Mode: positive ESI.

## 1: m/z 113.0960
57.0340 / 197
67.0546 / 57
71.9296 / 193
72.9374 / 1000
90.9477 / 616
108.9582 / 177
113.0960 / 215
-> Tentative composition C7H13O+. Some main peaks are unassigned, so the spectrum may be mixed. tR 1.8 min.

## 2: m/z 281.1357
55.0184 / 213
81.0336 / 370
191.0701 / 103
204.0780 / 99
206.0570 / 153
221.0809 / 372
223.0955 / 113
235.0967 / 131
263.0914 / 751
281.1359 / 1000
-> Tentative composition C13H22NaO5+. Another ion of the same compound would help confirm this. tR 2.1 min.

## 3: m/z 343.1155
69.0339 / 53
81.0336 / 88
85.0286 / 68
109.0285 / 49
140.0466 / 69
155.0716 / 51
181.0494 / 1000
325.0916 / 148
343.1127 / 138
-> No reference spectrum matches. No formula scored well. By mass alone: 85.0286 C4H5O2+, 81.0336 C5H5O+, 69.0339 C4H5O+. tR 1.7 min.

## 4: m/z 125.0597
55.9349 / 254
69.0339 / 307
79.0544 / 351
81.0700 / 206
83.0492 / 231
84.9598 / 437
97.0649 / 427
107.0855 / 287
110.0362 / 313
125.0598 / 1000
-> C7H9O2+; most likely C7H8O2 as [M+H]+. No structure assigned. (p = 0.73). tR 1.9 min.
Chance of each structure for C7H8O2 [M+H]+: Guaiacol, COc1ccccc1O 11%; 3-methoxyphenol, COc1cccc(O)c1 5%; 4-Methoxyphenol, COc1ccc(O)cc1 4%; Methylhydroquinone, Cc1cc(O)ccc1O 3%; other 77%
Peaks: 69.0339: C4H5O+ (C3H4O lost); 79.0544: C6H7+ (CH2O2 lost); 81.0700: C6H9+ (CO2 lost); 83.0492: C5H7O+ (C2H2O lost); 97.0649: C6H9O+ (CO lost); 110.0362: C6H6O2+•; 125.0598: C7H9O2+ (precursor)

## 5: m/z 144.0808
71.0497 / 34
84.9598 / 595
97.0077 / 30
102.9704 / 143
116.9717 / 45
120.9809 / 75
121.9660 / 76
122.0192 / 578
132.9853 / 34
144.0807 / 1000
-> The ion is C10H10N+. A better scan would help confirm this. Some main peaks are unassigned, so the spectrum may be mixed. tR 1.6 min.

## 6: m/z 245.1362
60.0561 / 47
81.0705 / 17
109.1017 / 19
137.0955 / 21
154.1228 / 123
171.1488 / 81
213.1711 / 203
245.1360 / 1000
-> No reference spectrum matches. No formula scored well. By mass alone: 171.1488 C9H19N2O+, 154.1228 C9H16NO+, 109.1017 C8H13+. tR 2.0 min.

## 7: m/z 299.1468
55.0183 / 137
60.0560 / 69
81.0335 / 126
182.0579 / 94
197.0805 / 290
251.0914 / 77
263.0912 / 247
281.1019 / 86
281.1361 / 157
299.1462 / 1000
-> Tentative composition C13H24NaO6+. (p = 0.74). tR 2.1 min.
Peaks: 55.0183: C3H3O+; 81.0335: C5H5O+; 197.0805: C10H13O4+; 281.1361: C13H22NaO5+ (H2O lost); 299.1462: C13H24NaO6+ (precursor)

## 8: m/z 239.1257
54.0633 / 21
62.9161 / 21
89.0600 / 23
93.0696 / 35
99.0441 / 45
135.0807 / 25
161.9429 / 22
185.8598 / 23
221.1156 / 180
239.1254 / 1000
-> Tentative composition C11H20NaO4+. A better scan would help confirm this. (p = 0.76). tR 2.0 min.
Peaks: 89.0600: C4H9O2+; 93.0696: C7H9+; 99.0441: C5H7O2+; 135.0807: C9H11O+; 221.1156: C11H18NaO3+ (H2O lost); 239.1254: C11H20NaO4+ (precursor)

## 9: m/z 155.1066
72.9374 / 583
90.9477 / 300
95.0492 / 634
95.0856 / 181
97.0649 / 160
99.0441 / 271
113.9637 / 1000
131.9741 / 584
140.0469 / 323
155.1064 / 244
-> C9H15O2+; most likely C9H14O2 as [M+H]+. No structure assigned. Some main peaks are unassigned, so the spectrum may be mixed. tR 1.8 min.

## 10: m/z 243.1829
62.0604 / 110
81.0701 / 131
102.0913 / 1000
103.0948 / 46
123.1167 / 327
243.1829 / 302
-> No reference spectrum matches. No formula scored well. By mass alone: 123.1167 C9H15+, 102.0913 C5H12NO+, 81.0701 C6H9+, 62.0604 C2H8NO+. tR 1.7 min.

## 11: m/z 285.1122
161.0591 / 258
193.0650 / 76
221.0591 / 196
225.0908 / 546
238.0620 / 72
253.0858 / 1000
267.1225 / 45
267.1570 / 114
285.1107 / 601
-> [M+H-H2O]+ of C17H18O5; a weak lead is guaiacyl chalcone, COc1cc(C=CC(O)c2ccc(O)c(OC)c2)ccc1O or something close to it. (p = 0.51). tR 2.0 min.
Chance of each structure: guaiacyl chalcone, COc1cc(C=CC(O)c2ccc(O)c(OC)c2)ccc1O as [M+H-H2O]+ 48%; COc1cc(C=C=Cc2ccc(O)c(OC)c2)ccc1O as [M+H]+ 4%; other 48%
Peaks: 161.0591: C10H9O2+; 193.0650: C14H9O+ (C3H8O3 lost); 221.0591: C15H9O2+ (C2H8O2 lost); 225.0908: C15H13O2+ (C2H4O2 lost); 253.0858: C16H13O3+ (CH4O lost); 285.1107: C17H17O4+ (precursor)

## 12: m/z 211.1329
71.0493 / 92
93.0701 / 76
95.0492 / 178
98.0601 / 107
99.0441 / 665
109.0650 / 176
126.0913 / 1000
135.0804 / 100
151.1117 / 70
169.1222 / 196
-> C12H19O3+; most likely C12H18O3 as [M+H]+. No structure assigned. (p = 0.71). tR 1.9 min.
Peaks: 71.0493: C4H7O+; 93.0701: C7H9+; 95.0492: C6H7O+; 99.0441: C5H7O2+; 109.0650: C7H9O+; 135.0804: C9H11O+ (C3H8O2 lost); 151.1117: C10H15O+ (C2H4O2 lost); 169.1222: C10H17O2+ (C2H2O lost)

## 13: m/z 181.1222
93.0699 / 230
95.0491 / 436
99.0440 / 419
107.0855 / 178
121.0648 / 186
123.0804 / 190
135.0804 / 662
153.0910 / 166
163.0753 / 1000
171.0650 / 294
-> The ion is C11H17O2+. (p = 0.99). tR 2.1 min.
Peaks: 93.0699: C7H9+ (C4H8O2 lost); 95.0491: C6H7O+ (C5H10O lost); 99.0440: C5H7O2+ (C6H10 lost); 107.0855: C8H11+ (C3H6O2 lost); 121.0648: C8H9O+ (C3H8O lost); 123.0804: C8H11O+ (C3H6O lost); 135.0804: C9H11O+ (C2H6O lost); 153.0910: C9H13O2+ (C2H4 lost)

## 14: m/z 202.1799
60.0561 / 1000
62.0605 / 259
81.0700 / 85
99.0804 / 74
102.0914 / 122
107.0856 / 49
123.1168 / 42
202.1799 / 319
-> [M+H]+ of C11H23NO2; a weak lead is 4-Hydroxy-1-(2-hydroxyethyl)-2,2,6,6-tetramethylpiperidine, CC1(C)CC(O)CC(C)(C)N1CCO or something close to it. (p = 0.55). tR 1.7 min.
Chance of each structure for C11H23NO2 [M+H]+: 4-Hydroxy-1-(2-hydroxyethyl)-2,2,6,6-tetramethylpiperidine, CC1(C)CC(O)CC(C)(C)N1CCO 44%; other 56%
Peaks: 81.0700: C6H9+; 99.0804: C6H11O+; 102.0914: C5H12NO+; 107.0856: C8H11+ (C3H13NO2 lost); 123.1168: C9H15+ (C2H9NO2 lost); 202.1799: C11H24NO2+ (precursor)

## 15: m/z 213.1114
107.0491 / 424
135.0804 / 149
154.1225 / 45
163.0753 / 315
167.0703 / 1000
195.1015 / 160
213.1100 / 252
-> Tentatively 4-(3-hydroxypropyl)-2,6-dimethoxyphenol, COc1cc(CCCO)cc(OC)c1O (C11H16O4, [M+H]+). Class: Phenols. (p = 0.68). tR 2.1 min.
Chance of each structure for C11H16O4 [M+H]+: 4-(3-hydroxypropyl)-2,6-dimethoxyphenol, COc1cc(CCCO)cc(OC)c1O 68%; other 32%
Peaks: 107.0491: C7H7O+; 135.0804: C9H11O+ (C2H6O3 lost); 163.0753: C10H11O2+ (CH6O2 lost); 167.0703: C9H11O3+ (C2H6O lost); 195.1015: C11H15O3+ (H2O lost); 213.1100: C11H17O4+ (precursor)

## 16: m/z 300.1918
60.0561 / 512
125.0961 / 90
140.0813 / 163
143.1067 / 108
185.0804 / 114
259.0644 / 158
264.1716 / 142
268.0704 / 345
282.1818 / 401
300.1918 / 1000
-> C14H26N3O4+; most likely C14H25N3O4 as [M+H]+. No structure assigned. (p = 0.76). tR 2.0 min.
Peaks: 125.0961: C8H13O+; 140.0813: C6H10N3O+; 143.1067: C8H15O2+; 185.0804: C9H13O4+; 282.1818: C14H24N3O3+ (H2O lost); 300.1918: C14H26N3O4+ (precursor)

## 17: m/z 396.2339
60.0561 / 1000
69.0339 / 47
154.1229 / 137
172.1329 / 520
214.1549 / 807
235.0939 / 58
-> Tentative composition C16H34N3O8+. Another ion of the same compound would help confirm this. (p = 0.65). tR 2.1 min.
Peaks: 69.0339: C4H5O+; 154.1229: C9H16NO+; 172.1329: C9H18NO2+; 214.1549: C10H20N3O2+

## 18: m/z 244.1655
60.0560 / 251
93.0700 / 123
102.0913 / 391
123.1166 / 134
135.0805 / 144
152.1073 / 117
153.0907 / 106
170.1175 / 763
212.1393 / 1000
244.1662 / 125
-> Tentative composition C11H22N3O3+. (p = 0.51). tR 1.7 min.
Peaks: 93.0700: C7H9+; 102.0913: C5H12NO+; 123.1166: C9H15+; 135.0805: C9H11O+; 152.1073: C9H14NO+ (C2H8N2O2 lost); 153.0907: C9H13O2+ (C2H9N3O lost); 170.1175: C9H16NO2+ (C2H6N2O lost); 212.1393: C10H18N3O2+ (CH4O lost); 244.1662: C11H22N3O3+ (precursor)

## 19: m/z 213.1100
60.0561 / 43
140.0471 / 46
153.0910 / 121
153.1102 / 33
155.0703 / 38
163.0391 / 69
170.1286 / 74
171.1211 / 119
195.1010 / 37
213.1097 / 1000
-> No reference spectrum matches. No formula scored well. By mass alone: 155.0703 C8H11O3+. tR 1.7 min.

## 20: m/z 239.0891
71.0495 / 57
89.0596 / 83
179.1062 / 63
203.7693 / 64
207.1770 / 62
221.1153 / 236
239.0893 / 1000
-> Tentative composition C10H16NaO5+. Another ion of the same compound would help confirm this. tR 1.8 min.

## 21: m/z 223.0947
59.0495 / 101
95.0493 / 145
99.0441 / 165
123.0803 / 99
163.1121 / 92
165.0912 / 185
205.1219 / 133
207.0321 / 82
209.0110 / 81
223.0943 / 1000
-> C10H16NaO4+; most likely C10H16O4 as [M+Na]+. No structure assigned. A better scan would help confirm this. (p = 0.70). tR 2.1 min.
Peaks: 59.0495: C3H7O+; 95.0493: C6H7O+; 99.0441: C5H7O2+; 123.0803: C8H11O+; 165.0912: C10H13O2+ (H3NaO2 lost); 223.0943: C10H16NaO4+ (precursor)

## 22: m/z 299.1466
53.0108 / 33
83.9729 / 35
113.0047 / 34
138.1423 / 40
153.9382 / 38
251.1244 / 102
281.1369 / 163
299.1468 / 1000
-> Tentative composition C13H24NaO6+. tR 1.7 min.

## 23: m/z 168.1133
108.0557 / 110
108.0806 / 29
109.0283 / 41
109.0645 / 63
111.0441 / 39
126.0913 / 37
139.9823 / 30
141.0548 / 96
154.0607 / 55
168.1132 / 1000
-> Tentative composition C8H14N3O+. Another ion of the same compound would help confirm this. tR 1.7 min.

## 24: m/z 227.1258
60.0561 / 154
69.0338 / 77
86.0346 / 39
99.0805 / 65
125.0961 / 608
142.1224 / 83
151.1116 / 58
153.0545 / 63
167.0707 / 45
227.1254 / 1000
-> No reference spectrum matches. No formula scored well. By mass alone: 167.0707 C9H11O3+, 153.0545 C8H9O3+, 151.1116 C10H15O+, 125.0961 C8H13O+, 99.0805 C6H11O+. tR 1.7 min.

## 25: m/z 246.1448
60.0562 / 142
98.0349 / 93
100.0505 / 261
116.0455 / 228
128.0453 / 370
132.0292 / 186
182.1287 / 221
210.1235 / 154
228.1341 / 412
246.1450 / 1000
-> C10H20N3O4+; most likely C10H19N3O4 as [M+H]+. No structure assigned. (p = 0.74). tR 1.7 min.
Peaks: 98.0349: C3H4N3O+; 100.0505: C3H6N3O+; 116.0455: C3H6N3O2+; 128.0453: C4H6N3O2+; 132.0292: C4H6NO4+; 182.1287: C9H16N3O+ (CH2O2 + H2O lost); 210.1235: C10H16N3O2+ (2 H2O lost); 228.1341: C10H18N3O3+ (H2O lost); 246.1450: C10H20N3O4+ (precursor)

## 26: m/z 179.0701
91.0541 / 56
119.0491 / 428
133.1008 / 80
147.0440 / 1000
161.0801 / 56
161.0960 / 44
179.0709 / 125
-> [M+H]+ of C10H10O3; a weak lead is Methyl 4-hydroxycinnamate, COC(=O)C=Cc1ccc(O)cc1 or something close to it. (p = 0.52). tR 1.8 min.
Chance of each structure for C10H10O3 [M+H]+: Methyl 4-hydroxycinnamate, COC(=O)C=Cc1ccc(O)cc1 38%; Coniferyl aldehyde, COc1cc(C=CC=O)ccc1O 7%; other 55%
Peaks: 91.0541: C7H7+ (C3H4O3 lost); 119.0491: C8H7O+ (C2H4O2 lost); 147.0440: C9H7O2+ (CH4O lost); 179.0709: C10H11O3+ (precursor)

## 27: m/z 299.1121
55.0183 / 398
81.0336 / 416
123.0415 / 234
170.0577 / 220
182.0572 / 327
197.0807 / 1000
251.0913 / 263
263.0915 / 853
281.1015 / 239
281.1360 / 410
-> The ion is C14H19O7+. A better scan would help confirm this. (p = 0.93). tR 2.1 min.
Peaks: 55.0183: C3H3O+; 81.0336: C5H5O+; 170.0577: C8H10O4+•; 182.0572: C9H10O4+•; 197.0807: C10H13O4+; 251.0913: C13H15O5+ (CH4O2 lost); 263.0915: C14H15O5+ (2 H2O lost); 281.1015: C14H17O6+ (H2O lost)

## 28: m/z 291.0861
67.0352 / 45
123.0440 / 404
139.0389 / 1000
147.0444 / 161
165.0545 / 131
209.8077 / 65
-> Likely epicatechin, Oc1cc(O)c2c(c1)OC(c1ccc(O)c(O)c1)C(O)C2 (C15H14O6, [M+H]+). Class: Flavonoids. (p = 0.83). tR 1.6 min.
Chance of each structure for C15H14O6 [M+H]+: epicatechin, Oc1cc(O)c2c(c1)OC(c1ccc(O)c(O)c1)C(O)C2 83%; other 17%
Peaks: 123.0440: C7H7O2+; 139.0389: C7H7O3+; 147.0444: C9H7O2+; 165.0545: C9H9O3+

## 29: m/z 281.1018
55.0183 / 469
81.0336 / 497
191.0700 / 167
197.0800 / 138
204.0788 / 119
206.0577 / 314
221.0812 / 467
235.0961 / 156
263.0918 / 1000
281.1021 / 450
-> The ion is C14H17O6+. A better scan would help confirm this. (p = 0.97). tR 1.9 min.
Peaks: 55.0183: C3H3O+; 81.0336: C5H5O+; 191.0700: C11H11O3+ (C3H6O3 lost); 197.0800: C10H13O4+ (C4H4O2 lost); 204.0788: C12H12O3+•; 206.0577: C11H10O4+•; 221.0812: C12H13O4+ (C2H4O2 lost); 235.0961: C13H15O4+ (CH2O2 lost); 263.0918: C14H15O5+ (H2O lost); 281.1021: C14H17O6+ (precursor)

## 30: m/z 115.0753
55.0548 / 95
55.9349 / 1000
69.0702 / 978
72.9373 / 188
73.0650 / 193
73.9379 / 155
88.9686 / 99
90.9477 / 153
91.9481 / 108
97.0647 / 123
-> C6H11O2+; most likely C6H10O2 as [M+H]+. No structure assigned. Some main peaks are unassigned, so the spectrum may be mixed. tR 1.6 min.

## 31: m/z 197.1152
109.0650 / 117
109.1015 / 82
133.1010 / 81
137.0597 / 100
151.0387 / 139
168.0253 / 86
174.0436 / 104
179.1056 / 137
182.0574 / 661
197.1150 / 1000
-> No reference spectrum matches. No formula scored well. Precursor loses H2O to 179.1056. By mass alone: 137.0597 C8H9O2+, 133.1010 C10H13+. tR 1.9 min.

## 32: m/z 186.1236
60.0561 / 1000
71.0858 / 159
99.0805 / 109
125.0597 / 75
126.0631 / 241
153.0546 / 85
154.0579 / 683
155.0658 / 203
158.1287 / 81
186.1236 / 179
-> C8H16N3O2+; most likely C8H15N3O2 as [M+H]+. No structure assigned. (p = 0.76). tR 2.0 min.
Peaks: 71.0858: C5H11+; 99.0805: C6H11O+ (C2H5N3O lost); 125.0597: C7H9O2+ (CH7N3 lost); 158.1287: C7H16N3O+ (CO lost); 186.1236: C8H16N3O2+ (precursor)

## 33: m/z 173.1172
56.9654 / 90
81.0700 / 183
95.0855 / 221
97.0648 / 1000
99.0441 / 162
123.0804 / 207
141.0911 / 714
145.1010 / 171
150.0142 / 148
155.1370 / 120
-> C9H17O3+; most likely C9H16O3 as [M+H]+. No structure assigned. (p = 0.85). tR 2.1 min.
Peaks: 81.0700: C6H9+ (C3H8O3 lost); 95.0855: C7H11+ (C2H6O3 lost); 97.0648: C6H9O+ (C3H8O2 lost); 99.0441: C5H7O2+ (C4H10O lost); 123.0804: C8H11O+ (CH6O2 lost); 141.0911: C8H13O2+ (CH4O lost)

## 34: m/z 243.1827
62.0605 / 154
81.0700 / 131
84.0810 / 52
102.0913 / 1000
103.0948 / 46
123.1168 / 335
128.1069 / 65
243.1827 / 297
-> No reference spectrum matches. No formula scored well. By mass alone: 128.1069 C7H14NO+, 123.1168 C9H15+, 102.0913 C5H12NO+, 84.0810 C5H10N+, 81.0700 C6H9+, 62.0605 C2H8NO+. tR 2.1 min.

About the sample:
Source given for the study: environmental samples
Mass spectrometer: Q Exactive
Method: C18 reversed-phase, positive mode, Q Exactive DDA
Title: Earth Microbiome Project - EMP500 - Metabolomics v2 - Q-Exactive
